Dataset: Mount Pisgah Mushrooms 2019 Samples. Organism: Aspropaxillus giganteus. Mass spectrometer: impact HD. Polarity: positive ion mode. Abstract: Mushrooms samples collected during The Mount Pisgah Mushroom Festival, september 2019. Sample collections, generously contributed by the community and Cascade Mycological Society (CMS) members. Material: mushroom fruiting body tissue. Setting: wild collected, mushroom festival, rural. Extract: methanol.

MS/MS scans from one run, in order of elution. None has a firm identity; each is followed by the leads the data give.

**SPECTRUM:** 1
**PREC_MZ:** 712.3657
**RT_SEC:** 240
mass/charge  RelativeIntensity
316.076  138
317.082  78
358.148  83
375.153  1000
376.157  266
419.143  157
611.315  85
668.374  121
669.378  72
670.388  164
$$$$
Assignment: Precursor loses CO2 to 668.374. Ranked ion formulas (unconfirmed): C34H54N3O13+ (80% of fragment height).

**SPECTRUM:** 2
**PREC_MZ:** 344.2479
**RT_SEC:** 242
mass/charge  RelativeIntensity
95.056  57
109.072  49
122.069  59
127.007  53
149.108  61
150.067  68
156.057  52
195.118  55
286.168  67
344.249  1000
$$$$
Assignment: Not annotated.

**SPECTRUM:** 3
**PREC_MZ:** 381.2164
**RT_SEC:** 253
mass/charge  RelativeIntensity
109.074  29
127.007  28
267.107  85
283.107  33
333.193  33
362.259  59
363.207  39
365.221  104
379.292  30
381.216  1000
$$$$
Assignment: Not annotated.

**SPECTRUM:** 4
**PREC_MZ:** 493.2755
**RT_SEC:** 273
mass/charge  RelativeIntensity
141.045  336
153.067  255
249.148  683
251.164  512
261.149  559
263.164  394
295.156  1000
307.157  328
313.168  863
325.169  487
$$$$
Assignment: Fragments with one fitting formula: 141.045 C9H5N2+.

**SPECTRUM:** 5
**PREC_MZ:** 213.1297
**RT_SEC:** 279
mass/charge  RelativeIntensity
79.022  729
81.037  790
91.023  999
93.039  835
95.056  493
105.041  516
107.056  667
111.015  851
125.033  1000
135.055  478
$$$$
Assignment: Unassigned.

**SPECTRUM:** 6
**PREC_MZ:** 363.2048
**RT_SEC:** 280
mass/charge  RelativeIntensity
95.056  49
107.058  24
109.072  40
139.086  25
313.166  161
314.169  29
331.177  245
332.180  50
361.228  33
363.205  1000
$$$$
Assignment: Precursor loses CH4O to 331.177.

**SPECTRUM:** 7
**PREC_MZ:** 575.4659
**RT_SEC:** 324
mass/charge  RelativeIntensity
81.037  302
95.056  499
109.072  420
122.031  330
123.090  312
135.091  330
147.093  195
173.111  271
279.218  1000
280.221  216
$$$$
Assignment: Fragments with one fitting formula: 135.091 C8H11N2+.

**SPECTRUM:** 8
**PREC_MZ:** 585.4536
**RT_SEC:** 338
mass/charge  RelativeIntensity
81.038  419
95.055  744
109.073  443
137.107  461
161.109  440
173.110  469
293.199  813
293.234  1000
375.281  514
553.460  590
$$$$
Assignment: Fragments with one fitting formula: 137.107 C8H13N2+.

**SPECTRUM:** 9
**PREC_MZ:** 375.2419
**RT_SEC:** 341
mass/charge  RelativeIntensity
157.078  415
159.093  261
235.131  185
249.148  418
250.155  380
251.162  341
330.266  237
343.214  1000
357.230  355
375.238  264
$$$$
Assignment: Precursor loses H2O to 357.230, CH4O to 343.214.

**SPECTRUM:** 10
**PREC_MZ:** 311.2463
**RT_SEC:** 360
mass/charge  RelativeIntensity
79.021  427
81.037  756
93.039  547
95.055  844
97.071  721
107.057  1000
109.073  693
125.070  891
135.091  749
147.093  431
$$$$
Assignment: Fragments with one fitting formula: 135.091 C8H11N2+.

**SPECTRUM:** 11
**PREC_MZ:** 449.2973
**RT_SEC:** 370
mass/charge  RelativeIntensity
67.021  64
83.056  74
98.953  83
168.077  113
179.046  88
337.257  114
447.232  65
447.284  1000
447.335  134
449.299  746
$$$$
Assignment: Unknown.

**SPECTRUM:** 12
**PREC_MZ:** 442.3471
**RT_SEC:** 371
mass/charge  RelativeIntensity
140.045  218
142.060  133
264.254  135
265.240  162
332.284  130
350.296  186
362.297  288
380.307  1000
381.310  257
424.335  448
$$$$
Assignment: Precursor loses H2O to 424.335. Fragments with one fitting formula: 142.060 C5H8N3O2+.

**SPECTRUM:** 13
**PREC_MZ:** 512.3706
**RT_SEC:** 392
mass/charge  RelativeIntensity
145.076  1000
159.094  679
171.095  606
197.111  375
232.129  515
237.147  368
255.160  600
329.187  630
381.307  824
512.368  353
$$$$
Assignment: Fragments with one fitting formula: 145.076 C9H9N2+.

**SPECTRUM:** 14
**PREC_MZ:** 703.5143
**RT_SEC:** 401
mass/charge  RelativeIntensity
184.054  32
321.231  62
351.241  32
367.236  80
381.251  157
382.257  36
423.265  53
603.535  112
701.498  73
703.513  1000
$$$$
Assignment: Best ion formula, uncertain: C38H73NO8P+. What was isolated is the M+1 isotope of that ion.

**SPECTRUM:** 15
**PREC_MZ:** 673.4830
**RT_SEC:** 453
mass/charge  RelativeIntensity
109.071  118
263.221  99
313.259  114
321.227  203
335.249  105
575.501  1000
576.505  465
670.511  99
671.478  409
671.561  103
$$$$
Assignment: C37H70O8P+; most likely C37H69O8P as [M+H]+. No structure assigned.
